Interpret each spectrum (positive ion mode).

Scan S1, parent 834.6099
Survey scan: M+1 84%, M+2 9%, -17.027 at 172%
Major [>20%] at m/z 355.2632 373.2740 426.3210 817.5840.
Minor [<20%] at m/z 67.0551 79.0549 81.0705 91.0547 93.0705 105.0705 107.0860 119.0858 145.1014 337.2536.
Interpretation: Tentatively cholic acid, CC(CCC(=O)O)C1CCC2C3C(O)CC4CC(O)CCC4(C)C3CC(O)C12C (C24H40O5, [2M+NH4]+). This ion alone may not settle the call. (p = 0.52). Retention time: 4.4 min.
Peak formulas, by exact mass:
  67.0551 C5H7+
  79.0549 C6H7+
  81.0705 C6H9+
  91.0547 C7H7+
  93.0705 C7H9+
  105.0705 C8H9+
  107.0860 C8H11+
  119.0858 C9H11+
  145.1014 C11H13+
  337.2536 C24H33O+
  355.2632 C24H35O2+
  373.2740 C24H37O3+
  426.3210 C24H44NO5+
  817.5840 C48H81O10+ loss of NH3

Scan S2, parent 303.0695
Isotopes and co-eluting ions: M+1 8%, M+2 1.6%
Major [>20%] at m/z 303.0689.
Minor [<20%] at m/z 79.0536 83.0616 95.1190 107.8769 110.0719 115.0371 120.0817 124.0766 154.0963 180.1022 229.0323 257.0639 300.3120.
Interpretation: Ion formula C10H16NaO9+; adduct and structure open. This ion alone may not settle the call. Retention time: 5.6 min.

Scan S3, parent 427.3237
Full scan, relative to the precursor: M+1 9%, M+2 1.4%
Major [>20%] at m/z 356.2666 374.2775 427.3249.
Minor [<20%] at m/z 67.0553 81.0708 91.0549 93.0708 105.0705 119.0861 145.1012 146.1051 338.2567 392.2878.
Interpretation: Tentative composition C24H44NO5+. The selected precursor is its M+1 isotope peak. Retention time: 4.5 min.

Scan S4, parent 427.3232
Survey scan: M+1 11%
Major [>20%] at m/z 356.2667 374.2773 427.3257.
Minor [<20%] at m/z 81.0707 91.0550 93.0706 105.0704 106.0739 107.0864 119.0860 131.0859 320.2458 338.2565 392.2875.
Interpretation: Ion formula C24H44NO5+; adduct and structure open. The selected precursor is its M+1 isotope peak. Retention time: 4.4 min.

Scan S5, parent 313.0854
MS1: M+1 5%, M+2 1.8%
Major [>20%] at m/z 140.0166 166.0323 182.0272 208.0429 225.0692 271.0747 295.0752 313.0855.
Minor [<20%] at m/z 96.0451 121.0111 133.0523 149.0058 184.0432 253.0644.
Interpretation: Likely Acetaminophen mercapturate, CC(=O)Nc1ccc(O)c(SCC(NC(C)=O)C(=O)O)c1 (C13H16N2O5S, [M+H]+). (p = 0.74). Retention time: 5.4 min.
Peak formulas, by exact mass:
  96.0451 C5H6NO+
  121.0111 C7H5S+
  140.0166 C6H6NOS+
  149.0058 C8H5OS+
  166.0323 C8H8NOS+
  182.0272 C8H8NO2S+ (piece *Sc1cc(NC(C)=O)ccc1O)
  184.0432 C8H10NO2S+ (piece *Sc1cc(NC(C)=O)ccc1O)
  208.0429 C10H10NO2S+
  225.0692 C10H13N2O2S+ loss of C3H4O3
  253.0644 C11H13N2O3S+ loss of C2H4O2
  271.0747 C11H15N2O4S+ loss of C2H2O
  295.0752 C13H15N2O4S+ loss of H2O
  313.0855 C13H17N2O5S+ (precursor)
Ranked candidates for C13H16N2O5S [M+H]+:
  Acetaminophen mercapturate, CC(=O)Nc1ccc(O)c(SCC(NC(C)=O)C(=O)O)c1: 74%
  other: 26%

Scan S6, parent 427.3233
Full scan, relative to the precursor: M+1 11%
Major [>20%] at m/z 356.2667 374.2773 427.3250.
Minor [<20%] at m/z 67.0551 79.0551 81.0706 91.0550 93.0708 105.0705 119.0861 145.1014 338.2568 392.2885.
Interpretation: Tentative composition C24H44NO5+. The selected precursor is its M+1 isotope peak. Retention time: 4.5 min.

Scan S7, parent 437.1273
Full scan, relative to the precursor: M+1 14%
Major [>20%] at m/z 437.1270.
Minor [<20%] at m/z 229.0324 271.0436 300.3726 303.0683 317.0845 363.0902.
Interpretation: Ion C15H26NaO13+, likely [M+Na]+ of C15H26O13; structure open. (p = 0.73). Retention time: 6.3 min.
Peak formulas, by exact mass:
  229.0324 C7H10NaO7+
  271.0436 C9H12NaO8+
  317.0845 C11H18NaO9+
  363.0902 C12H20NaO11+ loss of C3H6O2
  437.1270 C15H26NaO13+ (precursor)
Ranked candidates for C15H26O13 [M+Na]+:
  O=C(CC(O)(CC(=O)OCC(O)CO)C(=O)OCC(O)CO)OCC(O)CO: 45%
  other: 55%

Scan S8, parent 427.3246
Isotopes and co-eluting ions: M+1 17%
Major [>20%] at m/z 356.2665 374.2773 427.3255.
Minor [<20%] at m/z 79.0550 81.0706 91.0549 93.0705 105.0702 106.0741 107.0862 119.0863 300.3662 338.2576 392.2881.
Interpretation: Ion formula C24H44NO5+; adduct and structure open. The selected precursor is its M+1 isotope peak. Retention time: 4.4 min.

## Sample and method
Source: Homo sapiens
MS platform: Thermo Q Exactive HF hybrid Orbitrap
Run details: clinical group: not peanut allergic (tolerant); material: feces; time: infancy; chromatography: HILIC; SeQuant ZIC-pHILIC (150 x 2.1 mm,5um); allergic infant: Tolerant infant
Title: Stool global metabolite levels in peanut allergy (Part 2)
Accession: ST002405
